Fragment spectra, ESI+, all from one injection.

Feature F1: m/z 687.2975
{277.154, 10} <C15H21N2O3+>
{249.160, 18} <C14H21N2O2+>
{136.076, 50} <C8H10NO+>
{133.061, 9} <C4H9N2O3+>
{129.102, 7} <C6H13N2O+>
{127.087, 8} <C6H11N2O+>
{115.087, 8} <C5H11N2O+>
{86.096, 8} <C5H12N+>
{84.044, 12} <C4H6NO+>
{70.065, 100} <C4H8N+>
Annotation: C32H43N6O11+; most likely C32H42N6O11 as [M+H]+. No structure assigned. A better scan would help confirm this. It comes off at 2.4 min.
Ranked candidates for C32H42N6O11 [M+H]+: CC(C)CC(NC(=O)C(N)Cc1ccc(O)cc1)C(=O)NC(Cc1ccc(O)cc1)C(=O)NC(CC(=O)O)C(=O)NC(CC(N)=O)C(=O)O (30%); CCC(C)C(NC(=O)C(N)Cc1ccc(O)cc1)C(=O)NC(Cc1ccc(O)cc1)C(=O)NC(CC(=O)O)C(=O)NC(CC(N)=O)C(=O)O (in silico) (4%); not listed (66%)

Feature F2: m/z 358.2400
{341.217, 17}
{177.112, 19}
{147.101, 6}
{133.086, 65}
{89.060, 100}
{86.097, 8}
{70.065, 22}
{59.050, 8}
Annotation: Fragments with one fitting formula: 147.101 C7H15O3+, 133.086 C6H13O3+, 89.060 C4H9O2+, 86.097 C5H12N+, 70.065 C4H8N+, 59.050 C3H7O+. No confident formula. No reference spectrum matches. It comes off at 2.5 min.

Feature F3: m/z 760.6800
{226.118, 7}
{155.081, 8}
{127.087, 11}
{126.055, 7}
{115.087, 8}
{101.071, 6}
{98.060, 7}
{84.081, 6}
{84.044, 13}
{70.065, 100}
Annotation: Fragments with one fitting formula: 155.081 C7H11N2O2+, 127.087 C6H11N2O+, 126.055 C6H8NO2+, 115.087 C5H11N2O+, 101.071 C4H9N2O+, 98.060 C5H8NO+, 84.081 C5H10N+, 84.044 C4H6NO+, 70.065 C4H8N+. No confident formula. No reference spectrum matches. It comes off at 2.6 min.

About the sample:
Species: Homo sapiens
MS platform: Q Exactive
Preparation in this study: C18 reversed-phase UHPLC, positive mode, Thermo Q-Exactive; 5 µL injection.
Time: 19:00
Method: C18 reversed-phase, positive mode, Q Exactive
Project: SEED - - part 1 Jan 2018
Accession: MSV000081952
